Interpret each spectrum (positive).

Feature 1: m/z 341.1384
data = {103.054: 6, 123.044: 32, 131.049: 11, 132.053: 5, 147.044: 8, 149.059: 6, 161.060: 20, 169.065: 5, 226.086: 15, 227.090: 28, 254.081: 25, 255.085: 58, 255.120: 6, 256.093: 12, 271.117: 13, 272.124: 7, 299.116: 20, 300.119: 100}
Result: Ion formula probably C20H21O5+. Some main peaks are unassigned, so the spectrum may be mixed. Elutes at 9.1 min.

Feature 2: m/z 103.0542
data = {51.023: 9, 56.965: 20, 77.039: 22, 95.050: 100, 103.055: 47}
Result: Ion formula probably C8H7+. Some main peaks are unassigned, so the spectrum may be mixed. Elutes at 9.1 min.

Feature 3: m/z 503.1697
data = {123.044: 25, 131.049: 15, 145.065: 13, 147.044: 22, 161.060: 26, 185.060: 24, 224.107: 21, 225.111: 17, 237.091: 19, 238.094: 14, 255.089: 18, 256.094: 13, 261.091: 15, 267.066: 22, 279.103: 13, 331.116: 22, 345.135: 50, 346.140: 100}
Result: Ion formula probably C29H27O8+. This scan alone may not settle the call. Confidence 0.76. Elutes at 9.1 min.
Assigned peaks: 346.140 C19H22O6+•; 261.091 C18H13O2+; 256.094 C12H16O6+•; 237.091 C16H13O2+; 225.111 C12H17O4+; 185.060 C12H9O2+; 161.060 C10H9O2+; 147.044 C9H7O2+; 145.065 C10H9O+; 131.049 C9H7O+; 123.044 C7H7O2+

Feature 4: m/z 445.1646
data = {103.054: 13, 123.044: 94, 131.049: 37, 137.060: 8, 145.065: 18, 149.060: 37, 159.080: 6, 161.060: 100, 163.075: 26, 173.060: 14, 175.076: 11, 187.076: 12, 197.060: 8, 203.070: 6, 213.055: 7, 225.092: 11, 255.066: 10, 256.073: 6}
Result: C27H25O6+; most likely C27H24O6 as [M+H]+. No structure assigned. Confidence 0.82. Elutes at 9.1 min.
Assigned peaks: 213.055 C13H9O3+; 203.070 C12H11O3+; 197.060 C13H9O2+; 187.076 C12H11O2+; 175.076 C11H11O2+; 173.060 C11H9O2+; 163.075 C10H11O2+; 161.060 C10H9O2+; 159.080 C11H11O+; 149.060 C9H9O2+; 145.065 C10H9O+; 137.060 C8H9O2+; 131.049 C9H7O+; 123.044 C7H7O2+; 103.054 C8H7+

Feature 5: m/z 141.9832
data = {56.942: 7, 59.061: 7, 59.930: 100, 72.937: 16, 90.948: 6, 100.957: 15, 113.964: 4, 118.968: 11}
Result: Likely inorganic or metal-containing ion. Confidence 0.80. Elutes at 9.1 min.

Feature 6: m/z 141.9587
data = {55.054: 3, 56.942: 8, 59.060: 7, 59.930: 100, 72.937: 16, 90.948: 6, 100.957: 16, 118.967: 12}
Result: Likely inorganic or metal-containing ion. Confidence 0.80. Elutes at 9.1 min.

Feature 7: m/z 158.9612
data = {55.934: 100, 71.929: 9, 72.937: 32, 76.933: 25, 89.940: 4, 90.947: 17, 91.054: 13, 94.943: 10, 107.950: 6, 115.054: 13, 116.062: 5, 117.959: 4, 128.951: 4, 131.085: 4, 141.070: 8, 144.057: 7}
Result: Likely inorganic or metal-containing ion. Confidence 0.80. Elutes at 9.2 min.

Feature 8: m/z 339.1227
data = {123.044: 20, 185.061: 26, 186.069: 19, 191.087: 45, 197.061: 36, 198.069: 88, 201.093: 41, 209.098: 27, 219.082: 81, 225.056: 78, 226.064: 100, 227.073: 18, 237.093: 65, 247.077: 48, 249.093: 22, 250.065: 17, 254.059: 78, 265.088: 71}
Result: Ion formula C20H19O5+; adduct and structure open. This scan alone may not settle the call. Elutes at 9.2 min.

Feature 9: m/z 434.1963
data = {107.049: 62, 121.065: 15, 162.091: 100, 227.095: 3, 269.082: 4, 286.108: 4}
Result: C26H28NO5+; most likely C26H27NO5 as [M+H]+. No structure assigned. Confidence 0.80. Elutes at 9.2 min.
Assigned peaks: 162.091 C10H12NO+; 121.065 C8H9O+; 107.049 C7H7O+

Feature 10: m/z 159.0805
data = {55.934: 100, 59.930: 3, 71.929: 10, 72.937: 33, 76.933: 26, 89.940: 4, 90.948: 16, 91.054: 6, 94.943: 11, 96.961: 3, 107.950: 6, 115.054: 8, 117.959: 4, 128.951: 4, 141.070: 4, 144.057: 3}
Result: Likely inorganic or metal-containing ion. Confidence 0.80. Elutes at 9.2 min.

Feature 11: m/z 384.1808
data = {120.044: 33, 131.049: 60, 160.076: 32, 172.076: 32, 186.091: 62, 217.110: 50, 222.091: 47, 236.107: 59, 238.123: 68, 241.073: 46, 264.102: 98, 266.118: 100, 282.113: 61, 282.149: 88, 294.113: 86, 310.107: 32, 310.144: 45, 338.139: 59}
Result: C22H26NO5+; most likely C22H25NO5 as [M+H]+. No structure assigned. Confidence 0.83. Elutes at 9.2 min.
Assigned peaks: 338.139 C20H20NO4+ (C2H6O lost); 310.107 C18H16NO4+ (C4H10O lost); 282.113 C17H16NO3+ (C5H10O2 lost); 266.118 C17H16NO2+ (C5H10O3 lost); 264.102 C17H14NO2+ (C5H12O3 lost); 241.073 C14H11NO3+•; 238.123 C16H16NO+ (C6H10O4 lost); 236.107 C16H14NO+ (C6H12O4 lost); 222.091 C15H12NO+ (C7H14O4 lost); 217.110 C13H15NO2+•; 186.091 C12H12NO+ (C10H14O4 lost); 172.076 C11H10NO+; 160.076 C10H10NO+; 131.049 C9H7O+; 120.044 C7H6NO+

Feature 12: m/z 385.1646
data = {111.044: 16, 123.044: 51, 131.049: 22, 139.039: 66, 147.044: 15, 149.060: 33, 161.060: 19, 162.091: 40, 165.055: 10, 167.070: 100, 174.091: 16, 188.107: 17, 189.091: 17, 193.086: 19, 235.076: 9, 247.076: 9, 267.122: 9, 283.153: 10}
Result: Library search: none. No formula scored well. Small ions: 167.070 C9H11O3+, 139.039 C7H7O3+, 123.044 C7H7O2+, 111.044 C6H7O2+. Elutes at 9.2 min.

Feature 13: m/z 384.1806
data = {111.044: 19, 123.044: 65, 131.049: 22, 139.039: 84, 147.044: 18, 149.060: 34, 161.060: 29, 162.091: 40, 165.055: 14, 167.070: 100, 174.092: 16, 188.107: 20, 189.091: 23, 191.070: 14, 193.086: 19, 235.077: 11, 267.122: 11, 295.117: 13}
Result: Ion formula probably C22H26NO5+. Confidence 0.69. Elutes at 9.2 min.
Assigned peaks: 267.122 C14H19O5+ (C8H7N lost); 193.086 C11H13O3+ (C11H13NO2 lost); 191.070 C11H11O3+ (C11H15NO2 lost); 189.091 C12H13O2+ (C10H13NO3 lost); 188.107 C12H14NO+ (C10H12O4 lost); 174.092 C11H12NO+; 167.070 C9H11O3+; 165.055 C9H9O3+; 162.091 C10H12NO+; 161.060 C10H9O2+; 149.060 C9H9O2+; 147.044 C9H7O2+; 139.039 C7H7O3+; 131.049 C9H7O+; 123.044 C7H7O2+; 111.044 C6H7O2+

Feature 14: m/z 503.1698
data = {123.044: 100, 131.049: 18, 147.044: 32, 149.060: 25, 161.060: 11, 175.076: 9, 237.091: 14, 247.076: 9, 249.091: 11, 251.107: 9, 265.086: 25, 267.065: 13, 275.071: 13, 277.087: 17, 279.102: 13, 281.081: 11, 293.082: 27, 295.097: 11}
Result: Ion formula probably C29H27O8+. Confidence 0.78. Elutes at 9.2 min.
Assigned peaks: 281.081 C17H13O4+; 267.065 C16H11O4+; 265.086 C17H13O3+; 251.107 C17H15O2+; 249.091 C17H13O2+; 247.076 C17H11O2+; 237.091 C16H13O2+; 161.060 C10H9O2+; 149.060 C9H9O2+; 147.044 C9H7O2+; 131.049 C9H7O+; 123.044 C7H7O2+

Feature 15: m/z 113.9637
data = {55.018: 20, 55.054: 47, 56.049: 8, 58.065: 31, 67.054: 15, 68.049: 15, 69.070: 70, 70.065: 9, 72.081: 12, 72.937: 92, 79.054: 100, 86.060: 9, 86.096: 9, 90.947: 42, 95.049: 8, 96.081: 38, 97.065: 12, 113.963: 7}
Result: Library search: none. No formula scored well. Elutes at 9.2 min.

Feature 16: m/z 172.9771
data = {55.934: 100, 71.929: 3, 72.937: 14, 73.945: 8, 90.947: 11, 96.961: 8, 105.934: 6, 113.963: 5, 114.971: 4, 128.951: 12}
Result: Likely inorganic or metal-containing ion. Confidence 0.80. Elutes at 9.2 min.

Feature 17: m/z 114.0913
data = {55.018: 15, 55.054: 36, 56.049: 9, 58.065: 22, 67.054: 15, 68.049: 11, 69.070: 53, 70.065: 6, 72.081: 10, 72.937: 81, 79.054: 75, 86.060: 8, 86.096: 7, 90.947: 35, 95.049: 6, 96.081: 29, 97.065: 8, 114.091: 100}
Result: C6H12NO+; most likely C6H11NO as [M+H]+. No structure assigned. Confidence 0.79. Elutes at 9.2 min.
Chance of each structure: Caprolactam, OC1=NCCCCC1 as [M+H]+, p=0.12; Aminocaproic acid, NCCCCCC(=O)O as [M+H-H2O]+, p=0.04; Leucine, CC(C)CC(N)C(=O)O as [M+H-H2O]+, p=0.04; 3-iminohexan-2-one, CCCC(=N)C(C)=O as [M+H]+, p=0.03; other, p=0.77
Assigned peaks: 114.091 C6H12NO+ precursor; 97.065 C6H9O+ (NH3 lost); 96.081 C6H10N+ (H2O lost); 86.096 C5H12N+ (CO lost); 86.060 C4H8NO+ (C2H4 lost); 79.054 C6H7+ (H2O + NH3 lost); 72.081 C4H10N+ (C2H2O lost); 70.065 C4H8N+ (C2H4O lost); 69.070 C5H9+ (CH3NO lost); 68.049 C4H6N+ (C2H6O lost); 67.054 C5H7+ (CH5NO lost); 58.065 C3H8N+ (C3H4O lost); 56.049 C3H6N+ (C3H6O lost); 55.054 C4H7+ (C2H5NO lost); 55.018 C3H3O+ (C3H9N lost)

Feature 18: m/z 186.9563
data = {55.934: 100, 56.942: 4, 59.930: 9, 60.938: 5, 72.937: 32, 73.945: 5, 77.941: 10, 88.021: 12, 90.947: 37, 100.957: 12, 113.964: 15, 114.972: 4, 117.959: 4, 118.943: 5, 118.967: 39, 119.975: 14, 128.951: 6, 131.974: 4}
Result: Likely inorganic or metal-containing ion. Confidence 0.80. Elutes at 9.2 min.

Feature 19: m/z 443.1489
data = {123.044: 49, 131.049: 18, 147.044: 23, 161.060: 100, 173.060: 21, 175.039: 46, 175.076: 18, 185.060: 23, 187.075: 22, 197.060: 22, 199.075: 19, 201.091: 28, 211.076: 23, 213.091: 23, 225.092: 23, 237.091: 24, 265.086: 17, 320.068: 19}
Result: [M+H]+ of C27H22O6; a weak lead is Mulberrofuran H, CC12C=C(c3c(O)cc(-c4cc5ccc(O)cc5o4)cc3O)CC(C1)c1ccc(O)cc1O2 or something close to it. Class: 2-arylbenzofuran flavonoids. Confidence 0.51. Elutes at 9.2 min.
Chance of each structure for C27H22O6 [M+H]+: Mulberrofuran H, CC12C=C(c3c(O)cc(-c4cc5ccc(O)cc5o4)cc3O)CC(C1)c1ccc(O)cc1O2, p=0.36; other, p=0.64
Assigned peaks: 265.086 C17H13O3+ (C10H10O3 lost); 237.091 C16H13O2+; 213.091 C14H13O2+; 211.076 C14H11O2+; 201.091 C13H13O2+; 199.075 C13H11O2+; 197.060 C13H9O2+; 187.075 C12H11O2+; 185.060 C12H9O2+; 175.076 C11H11O2+; 175.039 C10H7O3+; 173.060 C11H9O2+; 161.060 C10H9O2+; 147.044 C9H7O2+; 131.049 C9H7O+; 123.044 C7H7O2+

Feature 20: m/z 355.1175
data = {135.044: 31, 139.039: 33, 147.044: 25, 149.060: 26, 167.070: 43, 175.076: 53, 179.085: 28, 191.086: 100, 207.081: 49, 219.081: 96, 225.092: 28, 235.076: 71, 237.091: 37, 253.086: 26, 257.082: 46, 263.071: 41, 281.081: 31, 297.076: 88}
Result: C20H19O6+; most likely C20H18O6 as [M+H]+. No structure assigned. Confidence 0.84. Elutes at 9.3 min.
Chance of each structure for C20H18O6 [M+H]+: COc1cc(C=CC=O)cc(-c2cc(C=CC=O)cc(OC)c2O)c1O, p=0.41; COc1cc(C2Oc3c(OC)cc(C=CC=O)cc3C2C=O)ccc1O, p=0.18; CC=Cc1cc(OC)c2oc(-c3cc(O)c(O)c(OC)c3)c(C=O)c2c1 (in silico), p=0.03; other, p=0.38
Assigned peaks: 281.081 C17H13O4+ (C3H6O2 lost); 253.086 C16H13O3+ (C4H6O3 lost); 237.091 C16H13O2+ (C4H6O4 lost); 207.081 C15H11O+ (C5H8O5 lost); 191.086 C15H11+ (C5H8O6 lost); 179.085 C14H11+ (C6H8O6 lost); 175.076 C11H11O2+ (C9H8O4 lost); 167.070 C9H11O3+ (C11H8O3 lost); 149.060 C9H9O2+; 147.044 C9H7O2+; 139.039 C7H7O3+; 135.044 C8H7O2+

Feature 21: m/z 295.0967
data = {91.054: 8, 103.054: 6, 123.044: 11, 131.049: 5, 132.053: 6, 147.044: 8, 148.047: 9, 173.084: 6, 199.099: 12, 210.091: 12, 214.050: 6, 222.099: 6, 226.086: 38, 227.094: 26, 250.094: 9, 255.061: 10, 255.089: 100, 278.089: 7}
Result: Likely metal adduct ion. Confidence 0.52. Elutes at 9.3 min.

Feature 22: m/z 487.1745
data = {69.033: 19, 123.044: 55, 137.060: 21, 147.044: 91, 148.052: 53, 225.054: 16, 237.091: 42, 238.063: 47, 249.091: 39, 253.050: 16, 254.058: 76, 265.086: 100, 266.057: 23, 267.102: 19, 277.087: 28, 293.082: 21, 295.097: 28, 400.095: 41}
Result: Reads as calcium adduct ion (CaC17H37NO10S+). Confidence 0.56. Elutes at 9.3 min.

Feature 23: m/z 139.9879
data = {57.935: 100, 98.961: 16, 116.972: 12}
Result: Likely inorganic or metal-containing ion. Confidence 0.80. Elutes at 9.3 min.

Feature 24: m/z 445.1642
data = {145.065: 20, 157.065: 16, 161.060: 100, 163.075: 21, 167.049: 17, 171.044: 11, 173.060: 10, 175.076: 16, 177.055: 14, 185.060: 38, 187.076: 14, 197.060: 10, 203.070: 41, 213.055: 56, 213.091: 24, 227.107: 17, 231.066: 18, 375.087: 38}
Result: C27H25O6+; most likely C27H24O6 as [M+H]+. No structure assigned. This scan alone may not settle the call. Confidence 0.77. Elutes at 9.3 min.
Assigned peaks: 231.066 C13H11O4+; 227.107 C15H15O2+; 213.091 C14H13O2+; 213.055 C13H9O3+; 203.070 C12H11O3+; 197.060 C13H9O2+; 187.076 C12H11O2+; 185.060 C12H9O2+; 177.055 C10H9O3+; 175.076 C11H11O2+; 173.060 C11H9O2+; 171.044 C11H7O2+; 167.049 C12H7O+; 163.075 C10H11O2+; 161.060 C10H9O2+; 157.065 C11H9O+; 145.065 C10H9O+

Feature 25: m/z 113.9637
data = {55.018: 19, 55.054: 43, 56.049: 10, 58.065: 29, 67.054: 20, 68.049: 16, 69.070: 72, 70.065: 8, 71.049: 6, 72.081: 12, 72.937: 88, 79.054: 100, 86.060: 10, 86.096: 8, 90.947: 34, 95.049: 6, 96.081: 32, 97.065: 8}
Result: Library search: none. No formula scored well. Elutes at 9.3 min.

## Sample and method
Sample origin: Piper
Mass spectrometer: Orbitrap ID-X
Preparation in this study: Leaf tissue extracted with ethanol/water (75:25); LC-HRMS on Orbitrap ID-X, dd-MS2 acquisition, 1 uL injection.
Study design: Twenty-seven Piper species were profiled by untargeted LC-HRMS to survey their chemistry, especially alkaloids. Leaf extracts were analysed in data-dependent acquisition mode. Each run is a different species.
Sample: material: leaf; method: LC-HRMS Orbitrap ID-X, dd-MS2, 1 uL injection; extract: ethanol/water 75:25
Title: Piper Plants LC-HRMS Screening
Accession: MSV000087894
